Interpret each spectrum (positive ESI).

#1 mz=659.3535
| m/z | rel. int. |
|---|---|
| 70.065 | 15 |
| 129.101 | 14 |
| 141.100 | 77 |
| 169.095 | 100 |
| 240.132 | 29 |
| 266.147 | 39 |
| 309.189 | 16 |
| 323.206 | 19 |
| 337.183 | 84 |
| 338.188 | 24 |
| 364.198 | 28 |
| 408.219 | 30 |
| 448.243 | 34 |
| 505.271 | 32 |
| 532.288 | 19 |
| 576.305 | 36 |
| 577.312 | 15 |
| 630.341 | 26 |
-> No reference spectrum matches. Formula: undetermined. Low-mass fragments fit 70.065 C4H8N+. Commonly read as 70.065 (proline immonium), though other structures fit. Elutes at 3.2 min.

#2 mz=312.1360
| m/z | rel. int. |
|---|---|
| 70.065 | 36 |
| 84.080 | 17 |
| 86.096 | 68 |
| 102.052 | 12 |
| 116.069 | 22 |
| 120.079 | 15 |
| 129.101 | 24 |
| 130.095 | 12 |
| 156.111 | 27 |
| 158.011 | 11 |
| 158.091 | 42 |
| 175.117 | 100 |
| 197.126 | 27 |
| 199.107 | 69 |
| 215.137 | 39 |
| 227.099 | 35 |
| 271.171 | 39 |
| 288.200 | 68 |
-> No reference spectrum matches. Formula: undetermined. Low-mass fragments fit 86.096 C5H12N+, 84.080 C5H10N+, 70.065 C4H8N+. Commonly read as 86.096 (leucine or isoleucine immonium), 84.080 (lysine or pipecolate immonium), 70.065 (proline immonium), though other structures fit. Elutes at 3.2 min.

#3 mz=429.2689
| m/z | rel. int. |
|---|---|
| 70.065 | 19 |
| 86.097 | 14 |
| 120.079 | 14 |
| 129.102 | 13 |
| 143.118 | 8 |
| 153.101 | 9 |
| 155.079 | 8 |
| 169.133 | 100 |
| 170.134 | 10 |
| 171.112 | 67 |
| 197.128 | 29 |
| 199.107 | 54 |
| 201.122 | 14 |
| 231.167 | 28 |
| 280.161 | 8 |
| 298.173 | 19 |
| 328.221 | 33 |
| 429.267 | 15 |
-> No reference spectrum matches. Formula: undetermined. Low-mass fragments fit 86.097 C5H12N+, 70.065 C4H8N+. Commonly read as 70.065 (proline immonium), though other structures fit. Elutes at 3.4 min.

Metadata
Source given for the study: food metagenome
Mass spectrometer: maXis
Strain: conventional ground beef
Material: ground meat
Method: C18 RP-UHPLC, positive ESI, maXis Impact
Extract: ethanol-water (19:1)
Study: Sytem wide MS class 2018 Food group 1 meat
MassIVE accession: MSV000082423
